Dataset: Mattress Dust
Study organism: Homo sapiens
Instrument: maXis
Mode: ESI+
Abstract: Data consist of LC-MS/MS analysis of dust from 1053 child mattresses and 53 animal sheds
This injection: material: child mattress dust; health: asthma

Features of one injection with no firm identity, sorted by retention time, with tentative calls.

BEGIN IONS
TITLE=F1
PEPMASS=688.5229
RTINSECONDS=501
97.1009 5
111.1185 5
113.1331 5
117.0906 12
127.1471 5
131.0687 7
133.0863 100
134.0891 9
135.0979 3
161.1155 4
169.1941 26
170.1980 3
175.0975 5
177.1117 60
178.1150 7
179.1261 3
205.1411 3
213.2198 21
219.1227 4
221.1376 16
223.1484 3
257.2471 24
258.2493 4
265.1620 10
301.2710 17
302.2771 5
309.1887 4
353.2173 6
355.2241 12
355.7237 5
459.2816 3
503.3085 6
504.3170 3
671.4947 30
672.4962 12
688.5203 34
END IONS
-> [M+NH4]+ of C34H70O12; a weak lead is CCCCCCCCCCCCOCCOCCOCCOCCOCCOCCOCCOCCOCCOCCOCCO or something close to it.
Annotated peaks: 97.1009: C7H13+ | 111.1185: C8H15+ | 113.1331: C8H17+ | 117.0906: C6H13O2+ | 127.1471: C9H19+ | 131.0687: C6H11O3+ | 169.1941: C12H25+ | 175.0975: C8H15O4+ | 213.2198: C14H29O+ | 221.1376: C10H21O5+ | 257.2471: C16H33O2+ | 265.1620: C12H25O6+ | 301.2710: C18H37O3+ | 309.1887: C14H29O7+ | 353.2173: C16H33O8+ | 355.2241: C23H31O3+ | 503.3085: C22H47O12+ | 671.4947: C34H71O12+ | 688.5203: C34H74NO12+ (precursor)
Structure candidates for C34H70O12 [M+NH4]+, most likely first: 61% CCCCCCCCCCCCOCCOCCOCCOCCOCCOCCOCCOCCOCCOCCOCCO | 39% other

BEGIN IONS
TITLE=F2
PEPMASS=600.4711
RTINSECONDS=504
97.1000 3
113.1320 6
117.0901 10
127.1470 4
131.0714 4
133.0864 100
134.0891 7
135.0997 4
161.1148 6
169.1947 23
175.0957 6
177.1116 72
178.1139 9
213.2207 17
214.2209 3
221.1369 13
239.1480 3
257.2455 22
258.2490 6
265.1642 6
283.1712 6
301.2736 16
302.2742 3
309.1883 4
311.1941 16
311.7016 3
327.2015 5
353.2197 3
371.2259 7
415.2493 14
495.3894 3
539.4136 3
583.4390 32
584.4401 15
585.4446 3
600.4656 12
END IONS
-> [M+NH4]+ of C30H62O10; a weak lead is Polidocanol, CCCCCCCCCCCCOCCOCCOCCOCCOCCOCCOCCOCCOCCO or something close to it.
Annotated peaks: 113.1320: C8H17+ | 117.0901: C6H13O2+ | 169.1947: C12H25+ | 175.0957: C8H15O4+ | 213.2207: C14H29O+ | 221.1369: C10H21O5+ | 257.2455: C16H33O2+ | 265.1642: C12H25O6+ | 283.1712: C19H23O2+ | 301.2736: C18H37O3+ | 327.2015: C14H31O8+ | 371.2259: C16H35O9+ | 415.2493: C18H39O10+ | 583.4390: C30H63O10+ | 600.4656: C30H66NO10+ (precursor)
Structure candidates for C30H62O10 [M+NH4]+, most likely first: 58% Polidocanol, CCCCCCCCCCCCOCCOCCOCCOCCOCCOCCOCCOCCOCCO | 42% other

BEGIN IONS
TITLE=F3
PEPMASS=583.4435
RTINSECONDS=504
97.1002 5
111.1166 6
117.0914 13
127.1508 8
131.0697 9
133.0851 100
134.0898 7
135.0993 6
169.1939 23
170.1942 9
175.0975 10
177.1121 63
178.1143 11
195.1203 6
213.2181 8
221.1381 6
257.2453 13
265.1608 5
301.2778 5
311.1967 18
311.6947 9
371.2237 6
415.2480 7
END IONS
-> [M+H]+ of C30H62O10; a weak lead is Polidocanol, CCCCCCCCCCCCOCCOCCOCCOCCOCCOCCOCCOCCOCCO or something close to it.
Annotated peaks: 97.1002: C7H13+ | 111.1166: C8H15+ | 117.0914: C6H13O2+ | 131.0697: C6H11O3+ | 169.1939: C12H25+ | 175.0975: C8H15O4+ | 195.1203: C8H19O5+ | 221.1381: C10H21O5+ | 257.2453: C16H33O2+ | 265.1608: C19H21O+ | 311.1967: C21H27O2+ | 371.2237: C16H35O9+
Structure candidates for C30H62O10 [M+H]+, most likely first: 69% Polidocanol, CCCCCCCCCCCCOCCOCCOCCOCCOCCOCCOCCOCCOCCO | 4% CCCCCCCCCCCCC(O)COCCOCCOCCOCCOCCOCCOCCOCCO | 27% other

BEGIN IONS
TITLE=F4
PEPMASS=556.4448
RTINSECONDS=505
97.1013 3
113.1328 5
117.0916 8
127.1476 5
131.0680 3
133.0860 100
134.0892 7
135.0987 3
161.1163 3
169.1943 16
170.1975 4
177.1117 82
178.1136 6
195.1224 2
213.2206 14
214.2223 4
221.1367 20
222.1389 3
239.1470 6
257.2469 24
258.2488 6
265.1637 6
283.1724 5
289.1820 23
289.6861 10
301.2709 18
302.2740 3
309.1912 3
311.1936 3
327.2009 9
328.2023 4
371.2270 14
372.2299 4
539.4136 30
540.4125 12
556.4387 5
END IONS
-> [M+NH4]+ of C28H58O9; a weak lead is Octaethylene glycol monododecyl ether, CCCCCCCCCCCCOCCOCCOCCOCCOCCOCCOCCOCCO or something close to it.
Annotated peaks: 113.1328: C8H17+ | 117.0916: C6H13O2+ | 127.1476: C9H19+ | 169.1943: C12H25+ | 213.2206: C14H29O+ | 221.1367: C10H21O5+ | 239.1470: C10H23O6+ | 257.2469: C16H33O2+ | 265.1637: C12H25O6+ | 301.2709: C18H37O3+ | 327.2009: C14H31O8+ | 371.2270: C16H35O9+ | 539.4136: C28H59O9+ | 540.4125: C27H58NO9+ | 556.4387: C28H62NO9+ (precursor)
Structure candidates for C28H58O9 [M+NH4]+, most likely first: 59% Octaethylene glycol monododecyl ether, CCCCCCCCCCCCOCCOCCOCCOCCOCCOCCOCCOCCO | 41% other

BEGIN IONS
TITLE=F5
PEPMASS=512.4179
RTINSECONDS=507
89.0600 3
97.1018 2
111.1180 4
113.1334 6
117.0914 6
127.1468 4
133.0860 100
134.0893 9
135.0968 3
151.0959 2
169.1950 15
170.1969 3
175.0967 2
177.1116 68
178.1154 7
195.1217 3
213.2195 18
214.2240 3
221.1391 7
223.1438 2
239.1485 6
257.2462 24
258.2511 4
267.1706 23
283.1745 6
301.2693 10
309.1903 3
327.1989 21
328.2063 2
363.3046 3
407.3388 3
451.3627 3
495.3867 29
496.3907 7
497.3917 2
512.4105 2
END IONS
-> Best ion formula, uncertain: C26H58NO8+.
Annotated peaks: 113.1334: C8H17+ | 117.0914: C6H13O2+ | 169.1950: C12H25+ | 213.2195: C14H29O+ | 221.1391: C10H21O5+ | 239.1485: C10H23O6+ | 257.2462: C16H33O2+ | 283.1745: C12H27O7+ | 327.1989: C14H31O8+ | 495.3867: C26H55O8+ | 512.4105: C26H58NO8+ (precursor)

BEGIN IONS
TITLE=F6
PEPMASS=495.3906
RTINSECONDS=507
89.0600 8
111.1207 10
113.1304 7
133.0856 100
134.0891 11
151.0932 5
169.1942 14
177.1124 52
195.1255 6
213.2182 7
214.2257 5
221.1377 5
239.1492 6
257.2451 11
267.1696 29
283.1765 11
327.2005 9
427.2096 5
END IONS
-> C26H55O8+; most likely C26H54O8 as [M+H]+. No structure assigned.
Annotated peaks: 89.0600: C4H9O2+ | 169.1942: C12H25+ | 221.1377: C10H21O5+ | 239.1492: C10H23O6+ | 257.2451: C16H33O2+ | 283.1765: C12H27O7+ | 327.2005: C14H31O8+
Structure candidates for C26H54O8 [M+H]+, most likely first: 43% Dodecylheptaglycol, CCCCCCCCCCCCOCCOCCOCCOCCOCCOCCOCCO | 57% other

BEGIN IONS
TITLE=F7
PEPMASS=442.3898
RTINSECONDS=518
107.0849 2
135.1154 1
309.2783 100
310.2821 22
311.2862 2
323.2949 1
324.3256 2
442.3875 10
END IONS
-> Best ion formula, uncertain: C26H52NO4+. This scan alone may not settle the call.
Annotated peaks: 309.2783: C20H37O2+ | 442.3875: C26H52NO4+ (precursor)

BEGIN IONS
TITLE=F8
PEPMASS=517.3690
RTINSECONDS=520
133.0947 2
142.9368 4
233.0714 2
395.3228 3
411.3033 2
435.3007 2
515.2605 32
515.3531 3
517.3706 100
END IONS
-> Best ion formula, uncertain: C26H54NaO8+. Another ion of the same compound would help confirm this.

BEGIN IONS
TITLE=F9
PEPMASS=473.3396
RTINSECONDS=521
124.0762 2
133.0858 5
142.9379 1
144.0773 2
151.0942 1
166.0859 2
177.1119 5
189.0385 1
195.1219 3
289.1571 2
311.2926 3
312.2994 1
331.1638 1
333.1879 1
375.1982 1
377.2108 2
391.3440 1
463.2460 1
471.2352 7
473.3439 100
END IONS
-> Best ion formula, uncertain: C24H50NaO7+. Another ion of the same compound would help confirm this.
Annotated peaks: 195.1219: C8H19O5+ | 311.2926: C20H39O2+ | 333.1879: C14H30NaO7+ | 391.3440: C22H47O5+ | 473.3439: C24H50NaO7+ (precursor)

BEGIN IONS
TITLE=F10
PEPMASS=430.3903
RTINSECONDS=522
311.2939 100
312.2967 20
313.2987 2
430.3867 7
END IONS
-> [M]+ of C25H52NO4; a weak lead is bis(2-hydroxyethyl)-methyl-(2-octadecanoyloxyethyl)azanium, CCCCCCCCCCCCCCCCCC(=O)OCC[N+](C)(CCO)CCO or something close to it.
Annotated peaks: 311.2939: C20H39O2+ | 430.3867: C25H52NO4+ (precursor)
Structure candidates, most likely first: 62% bis(2-hydroxyethyl)-methyl-(2-octadecanoyloxyethyl)azanium, CCCCCCCCCCCCCCCCCC(=O)OCC[N+](C)(CCO)CCO as [M]+ | 4% 2-(2-prop-2-enoxyethoxy)ethyl octadecanoate, C=CCOCCOCCOC(=O)CCCCCCCCCCCCCCCCC as [M+NH4]+ | 3% 2-[2-[2-(methylamino)ethoxy]ethoxy]ethyl octadecanoate, CCCCCCCCCCCCCCCCCC(=O)OCCOCCOCCNC as [M+H]+ | 31% other

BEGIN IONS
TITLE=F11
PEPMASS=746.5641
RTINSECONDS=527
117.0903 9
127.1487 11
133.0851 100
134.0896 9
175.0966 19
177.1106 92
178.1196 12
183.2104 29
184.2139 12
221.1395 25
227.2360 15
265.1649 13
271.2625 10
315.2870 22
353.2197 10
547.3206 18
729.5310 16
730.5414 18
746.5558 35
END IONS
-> Best ion formula, uncertain: C37H80NO13+.
Annotated peaks: 117.0903: C6H13O2+ | 127.1487: C9H19+ | 175.0966: C8H15O4+ | 183.2104: C13H27+ | 221.1395: C10H21O5+ | 227.2360: C15H31O+ | 265.1649: C12H25O6+ | 271.2625: C17H35O2+ | 315.2870: C19H39O3+ | 729.5310: C37H77O13+ | 746.5558: C37H80NO13+ (precursor)
Structure candidates for C37H76O13 [M+NH4]+, most likely first: 28% CCCCCCCCCCCCCOCCOCCOCCOCCOCCOCCOCCOCCOCCOCCOCCOCCO | 4% CC(C)CCCCCCCCCCOCCOCCOCCOCCOCCOCCOCCOCCOCCOCCOCCOCCO | 3% CCCCCCC(CCCCC)COCCOCCOCCOCCOCCOCCOCCOCCOCCOCCOCCOCCO | 65% other

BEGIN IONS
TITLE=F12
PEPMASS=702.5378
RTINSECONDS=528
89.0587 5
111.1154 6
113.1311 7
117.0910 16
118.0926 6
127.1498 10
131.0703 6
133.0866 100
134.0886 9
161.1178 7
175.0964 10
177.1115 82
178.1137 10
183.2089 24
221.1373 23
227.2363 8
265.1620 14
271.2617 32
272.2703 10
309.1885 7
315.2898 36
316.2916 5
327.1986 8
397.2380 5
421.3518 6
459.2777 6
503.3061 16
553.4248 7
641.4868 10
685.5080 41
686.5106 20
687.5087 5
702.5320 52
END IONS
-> Best ion formula, uncertain: C35H76NO12+. Class: Organooxygen compounds.
Annotated peaks: 89.0587: C4H9O2+ | 111.1154: C8H15+ | 113.1311: C8H17+ | 117.0910: C6H13O2+ | 127.1498: C9H19+ | 131.0703: C6H11O3+ | 161.1178: C8H17O3+ | 175.0964: C8H15O4+ | 183.2089: C13H27+ | 221.1373: C10H21O5+ | 227.2363: C15H31O+ | 265.1620: C12H25O6+ | 271.2617: C17H35O2+ | 309.1885: C14H29O7+ | 315.2898: C19H39O3+ | 421.3518: C23H49O6+ | 459.2777: C20H43O11+ | 503.3061: C22H47O12+ | 553.4248: C29H61O9+ | 641.4868: C33H69O11+ | 685.5080: C35H73O12+ | 702.5320: C35H76NO12+ (precursor)

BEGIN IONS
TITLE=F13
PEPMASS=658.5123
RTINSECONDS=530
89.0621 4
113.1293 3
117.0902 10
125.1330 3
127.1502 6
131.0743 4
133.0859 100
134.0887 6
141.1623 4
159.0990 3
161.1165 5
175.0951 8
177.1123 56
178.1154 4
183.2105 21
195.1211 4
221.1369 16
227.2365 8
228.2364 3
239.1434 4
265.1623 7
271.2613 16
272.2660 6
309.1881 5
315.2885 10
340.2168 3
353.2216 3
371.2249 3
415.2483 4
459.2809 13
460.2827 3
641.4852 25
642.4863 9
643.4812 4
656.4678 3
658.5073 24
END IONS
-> [M+NH4]+ of C33H68O11; a weak lead is C13-Alcohol-10-ethoxylate, CCCCCCCCCCCCCOCCOCCOCCOCCOCCOCCOCCOCCOCCOCCO or something close to it.
Annotated peaks: 117.0902: C6H13O2+ | 161.1165: C8H17O3+ | 175.0951: C8H15O4+ | 183.2105: C13H27+ | 221.1369: C10H21O5+ | 227.2365: C15H31O+ | 265.1623: C12H25O6+ | 271.2613: C17H35O2+ | 315.2885: C19H39O3+ | 459.2809: C20H43O11+ | 641.4852: C33H69O11+ | 658.5073: C33H72NO11+ (precursor)
Structure candidates for C33H68O11 [M+NH4]+, most likely first: 41% C13-Alcohol-10-ethoxylate, CCCCCCCCCCCCCOCCOCCOCCOCCOCCOCCOCCOCCOCCOCCO | 4% CC(C)CCCCCCCCCCOCCOCCOCCOCCOCCOCCOCCOCCOCCOCCO | 55% other

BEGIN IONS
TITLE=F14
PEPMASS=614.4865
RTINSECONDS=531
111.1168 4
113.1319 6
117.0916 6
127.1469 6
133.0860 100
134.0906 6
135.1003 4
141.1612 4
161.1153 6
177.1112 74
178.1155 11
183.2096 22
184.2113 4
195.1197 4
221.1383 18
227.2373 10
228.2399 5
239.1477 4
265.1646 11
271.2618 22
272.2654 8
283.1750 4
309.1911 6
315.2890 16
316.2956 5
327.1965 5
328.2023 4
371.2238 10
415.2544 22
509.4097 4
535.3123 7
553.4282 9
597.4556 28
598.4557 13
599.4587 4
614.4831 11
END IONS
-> [M+NH4]+ of C31H64O10; a weak lead is CCCCCCCCCCCCCOCCOCCOCCOCCOCCOCCOCCOCCOCCO or something close to it.
Annotated peaks: 113.1319: C8H17+ | 117.0916: C6H13O2+ | 127.1469: C9H19+ | 135.1003: C6H15O3+ | 161.1153: C8H17O3+ | 183.2096: C13H27+ | 221.1383: C10H21O5+ | 227.2373: C15H31O+ | 239.1477: C10H23O6+ | 265.1646: C12H25O6+ | 271.2618: C17H35O2+ | 309.1911: C14H29O7+ | 315.2890: C19H39O3+ | 371.2238: C16H35O9+ | 415.2544: C18H39O10+ | 509.4097: C27H57O8+ | 553.4282: C29H61O9+ | 597.4556: C31H65O10+ | 598.4557: C30H64NO10+ | 614.4831: C31H68NO10+ (precursor)
Structure candidates for C31H64O10 [M+NH4]+, most likely first: 37% CCCCCCCCCCCCCOCCOCCOCCOCCOCCOCCOCCOCCOCCO | 6% CC(C)CCCCCCCCCCOCCOCCOCCOCCOCCOCCOCCOCCOCCO | 4% CCCCCCCCCCC(C)COCCOCCOCCOCCOCCOCCOCCOCCOCCO | 53% other

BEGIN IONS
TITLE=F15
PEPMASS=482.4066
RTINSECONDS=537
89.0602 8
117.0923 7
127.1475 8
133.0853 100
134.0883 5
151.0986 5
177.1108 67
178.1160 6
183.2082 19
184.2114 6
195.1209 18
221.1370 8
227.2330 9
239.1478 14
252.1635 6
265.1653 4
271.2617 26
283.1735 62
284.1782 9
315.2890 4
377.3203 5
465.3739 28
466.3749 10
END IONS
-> C25H56NO7+; most likely C25H52O7 as [M+NH4]+. No structure assigned.
Annotated peaks: 117.0923: C6H13O2+ | 127.1475: C9H19+ | 195.1209: C8H19O5+ | 239.1478: C10H23O6+ | 283.1735: C12H27O7+ | 465.3739: C25H53O7+
Structure candidates for C25H52O7 [M+NH4]+, most likely first: 24% CCCCCCCCCCCCCOCCOCCOCCOCCOCCOCCO | 8% CCCCCCCCCCCC(C)OCCOCCOCCOCCOCCOCCO (in silico) | 68% other

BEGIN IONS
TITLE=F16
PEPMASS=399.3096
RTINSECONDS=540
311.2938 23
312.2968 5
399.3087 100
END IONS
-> [M+Na]+ of C21H44O5; a weak lead is 2-[2-[2-(2-tridecan-7-yloxyethoxy)ethoxy]ethoxy]ethanol, CCCCCCC(CCCCCC)OCCOCCOCCOCCO or something close to it. Another ion of the same compound would help confirm this.
Annotated peaks: 311.2938: C20H39O2+ | 399.3087: C21H44NaO5+ (precursor)
